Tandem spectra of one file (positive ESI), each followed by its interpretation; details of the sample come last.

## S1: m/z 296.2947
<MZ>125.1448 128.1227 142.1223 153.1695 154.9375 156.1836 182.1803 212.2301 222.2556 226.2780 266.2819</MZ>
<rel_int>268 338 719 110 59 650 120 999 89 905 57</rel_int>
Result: Ion formula C19H38NO+; adduct and structure open. A better scan would help confirm this. Some main peaks are unassigned, so the spectrum may be mixed. Retention time: 29.8 min.

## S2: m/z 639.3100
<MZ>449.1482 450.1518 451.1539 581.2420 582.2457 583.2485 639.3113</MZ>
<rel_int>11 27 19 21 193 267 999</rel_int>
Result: Losses from the precursor: C4H8 to 583.2485. Retention time: 29.4 min.

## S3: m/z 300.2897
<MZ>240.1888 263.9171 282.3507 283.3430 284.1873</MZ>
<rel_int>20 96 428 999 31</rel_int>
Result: Ion formula C18H38NO2+; adduct and structure open. Some main peaks are unassigned, so the spectrum may be mixed. Retention time: 29.3 min.

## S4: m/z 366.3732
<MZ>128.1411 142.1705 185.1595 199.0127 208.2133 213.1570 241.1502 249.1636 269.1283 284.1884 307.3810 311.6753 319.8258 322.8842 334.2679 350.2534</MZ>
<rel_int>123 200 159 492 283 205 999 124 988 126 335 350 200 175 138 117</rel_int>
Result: Ion formula C24H48NO+; adduct and structure open. A better scan would help confirm this. Some main peaks are unassigned, so the spectrum may be mixed. Retention time: 29.6 min.

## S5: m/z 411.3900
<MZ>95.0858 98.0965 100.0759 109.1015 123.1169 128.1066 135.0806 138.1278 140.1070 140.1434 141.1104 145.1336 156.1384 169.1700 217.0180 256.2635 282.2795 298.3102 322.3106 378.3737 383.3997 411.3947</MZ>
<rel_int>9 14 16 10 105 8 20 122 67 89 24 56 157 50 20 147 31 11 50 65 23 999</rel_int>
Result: Small ions: 169.1700 C10H21N2+, 140.1434 C9H18N+, 138.1278 C9H16N+, 135.0806 C9H11O+, 123.1169 C9H15+, 109.1015 C8H13+, 100.0759 C5H10NO+, 98.0965 C6H12N+, 95.0858 C7H11+. Retention time: 29.5 min.

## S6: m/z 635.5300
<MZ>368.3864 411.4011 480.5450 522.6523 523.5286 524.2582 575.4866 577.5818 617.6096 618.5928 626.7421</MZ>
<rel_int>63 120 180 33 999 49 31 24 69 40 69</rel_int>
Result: Likely inorganic or metal-containing ion. (p = 0.65). Retention time: 29.4 min.

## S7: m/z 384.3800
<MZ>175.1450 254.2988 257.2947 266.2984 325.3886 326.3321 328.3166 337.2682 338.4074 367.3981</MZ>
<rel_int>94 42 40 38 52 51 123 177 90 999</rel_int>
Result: Ion formula probably C24H50NO2+. A better scan would help confirm this. Retention time: 29.8 min.

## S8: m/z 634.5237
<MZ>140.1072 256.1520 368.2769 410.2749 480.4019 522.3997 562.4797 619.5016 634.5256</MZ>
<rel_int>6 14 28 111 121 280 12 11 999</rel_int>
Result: Likely inorganic or metal-containing ion. A better scan would help confirm this. (p = 0.78). Retention time: 30.0 min.

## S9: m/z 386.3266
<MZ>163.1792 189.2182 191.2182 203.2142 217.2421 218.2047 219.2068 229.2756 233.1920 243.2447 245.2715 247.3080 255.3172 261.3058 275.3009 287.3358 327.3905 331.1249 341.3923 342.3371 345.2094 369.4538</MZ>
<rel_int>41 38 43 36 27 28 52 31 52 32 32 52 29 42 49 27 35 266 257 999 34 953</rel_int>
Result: Ion formula probably C22H44NO4+. Some main peaks are unassigned, so the spectrum may be mixed. Retention time: 29.5 min.

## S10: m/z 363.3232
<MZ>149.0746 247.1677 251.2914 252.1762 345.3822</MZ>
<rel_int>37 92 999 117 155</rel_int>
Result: Ion formula probably C22H44NaO2+. Another ion of the same compound would help confirm this. Retention time: 29.4 min.

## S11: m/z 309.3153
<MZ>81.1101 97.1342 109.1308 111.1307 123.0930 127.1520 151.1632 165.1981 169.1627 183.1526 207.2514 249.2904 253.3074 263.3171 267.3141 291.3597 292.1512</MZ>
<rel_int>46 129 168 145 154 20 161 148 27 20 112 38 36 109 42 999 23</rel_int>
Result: Ion formula C21H41O+; adduct and structure open. A better scan would help confirm this. Some main peaks are unassigned, so the spectrum may be mixed. Retention time: 29.7 min.

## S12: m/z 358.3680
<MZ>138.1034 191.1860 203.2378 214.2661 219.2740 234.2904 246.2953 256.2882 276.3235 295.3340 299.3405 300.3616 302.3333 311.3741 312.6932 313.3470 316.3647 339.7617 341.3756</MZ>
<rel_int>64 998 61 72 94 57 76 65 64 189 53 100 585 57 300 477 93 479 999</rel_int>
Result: Ion formula probably C22H48NO2+. Some main peaks are unassigned, so the spectrum may be mixed. Retention time: 29.4 min.

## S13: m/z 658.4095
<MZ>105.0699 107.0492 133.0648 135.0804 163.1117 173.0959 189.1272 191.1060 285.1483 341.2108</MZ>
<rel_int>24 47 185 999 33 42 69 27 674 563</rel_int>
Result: Likely formula C41H52O6 ([M+NH4]+, ion C41H56NO6+). (p = 0.87). Retention time: 29.5 min.
Structure candidates for C41H52O6 [M+NH4]+, most likely first: CC(C)(C)c1ccc(OCC(O)COc2ccc(C(C)(C)c3ccc(OCC(O)COc4ccc(C(C)(C)C)cc4)cc3)cc2)cc1 (in silico): 0.22 | something else: 0.78
Peak formulas, by exact mass: m/z 341.2108 C22H29O3+ | m/z 285.1483 C18H21O3+ | m/z 189.1272 C13H17O+ | m/z 173.0959 C12H13O+ | m/z 135.0804 C9H11O+ | m/z 133.0648 C9H9O+ | m/z 107.0492 C7H7O+

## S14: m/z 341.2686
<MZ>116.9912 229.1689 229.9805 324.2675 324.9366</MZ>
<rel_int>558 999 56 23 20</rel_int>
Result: Ion formula probably C20H37O4+. A better scan would help confirm this. Some main peaks are unassigned, so the spectrum may be mixed. Retention time: 29.6 min.

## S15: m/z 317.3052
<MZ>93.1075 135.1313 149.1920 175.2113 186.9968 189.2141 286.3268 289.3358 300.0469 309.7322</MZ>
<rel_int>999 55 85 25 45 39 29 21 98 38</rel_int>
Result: Ion formula probably C19H41O3+. A better scan would help confirm this. Some main peaks are unassigned, so the spectrum may be mixed. Retention time: 29.8 min.

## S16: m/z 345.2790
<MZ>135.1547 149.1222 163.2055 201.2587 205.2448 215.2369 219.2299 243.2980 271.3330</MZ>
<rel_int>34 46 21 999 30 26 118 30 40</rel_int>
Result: Ion formula probably C23H37O2+. A better scan would help confirm this. Retention time: 29.7 min.

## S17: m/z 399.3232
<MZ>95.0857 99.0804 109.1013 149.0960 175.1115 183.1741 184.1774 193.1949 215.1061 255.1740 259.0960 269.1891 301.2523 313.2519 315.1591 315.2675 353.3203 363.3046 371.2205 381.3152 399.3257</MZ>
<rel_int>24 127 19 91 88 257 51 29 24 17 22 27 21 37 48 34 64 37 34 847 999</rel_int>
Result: Ion formula probably C27H43O2+. (p = 0.80). Retention time: 29.5 min.
Peak formulas, by exact mass: m/z 399.3257 precursor | m/z 381.3152 C27H41O+ (H2O lost) | m/z 363.3046 C27H39+ (2 H2O lost) | m/z 353.3203 C26H41+ (CH2O2 lost) | m/z 313.2519 C22H33O+ (C5H10O lost) | m/z 183.1741 C12H23O+ | m/z 175.1115 C12H15O+ | m/z 149.0960 C10H13O+ | m/z 99.0804 C6H11O+

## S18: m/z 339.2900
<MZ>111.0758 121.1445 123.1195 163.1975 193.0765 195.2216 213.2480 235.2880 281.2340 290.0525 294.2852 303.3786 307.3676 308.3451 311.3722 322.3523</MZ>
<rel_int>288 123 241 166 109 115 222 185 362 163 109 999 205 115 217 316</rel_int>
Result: Ion formula probably C21H39O3+. A better scan would help confirm this. Retention time: 29.8 min.

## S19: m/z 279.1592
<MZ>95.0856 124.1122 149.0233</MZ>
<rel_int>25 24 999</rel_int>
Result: Tentatively Dibutyl phthalate, CCCCOC(=O)c1ccccc1C(=O)OCCCC or a related isomer (C16H22O4, [M+H]+). (p = 0.52). Retention time: 29.7 min.
Structure candidates for C16H22O4 [M+H]+, most likely first: Dibutyl phthalate, CCCCOC(=O)c1ccccc1C(=O)OCCCC: 0.52 | Diisobutyl phthalate, CC(C)COC(=O)c1ccccc1C(=O)OCC(C)C: 0.07 | MEHP, CCCCC(CC)COC(=O)c1ccccc1C(=O)O: 0.05 | something else: 0.36
Peak formulas, by exact mass: m/z 149.0233 C8H5O3+

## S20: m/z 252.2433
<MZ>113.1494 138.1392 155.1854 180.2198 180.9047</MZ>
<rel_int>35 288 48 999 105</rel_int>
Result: Ion formula C15H30N3+; adduct and structure open. A better scan would help confirm this. Some main peaks are unassigned, so the spectrum may be mixed. Retention time: 29.5 min.

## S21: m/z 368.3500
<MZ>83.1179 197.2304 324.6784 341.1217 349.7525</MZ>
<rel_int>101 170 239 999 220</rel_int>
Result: Ion formula probably C23H46NO2+. A better scan would help confirm this. Some main peaks are unassigned, so the spectrum may be mixed. Retention time: 29.6 min.

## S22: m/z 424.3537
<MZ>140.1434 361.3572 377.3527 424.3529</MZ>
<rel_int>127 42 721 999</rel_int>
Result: Formula candidates: C24H46N3O3+ (score 0.09, explains 93%). Small ions: 140.1434 C9H18N+. Retention time: 29.6 min.

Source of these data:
Species: Homo sapiens
MS platform: LTQ Orbitrap Velos
Method: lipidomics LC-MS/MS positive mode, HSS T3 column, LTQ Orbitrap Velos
Material: primary human airway epithelial cells
Treatment: icMERS-CoV infection
Time: 24 h
Study: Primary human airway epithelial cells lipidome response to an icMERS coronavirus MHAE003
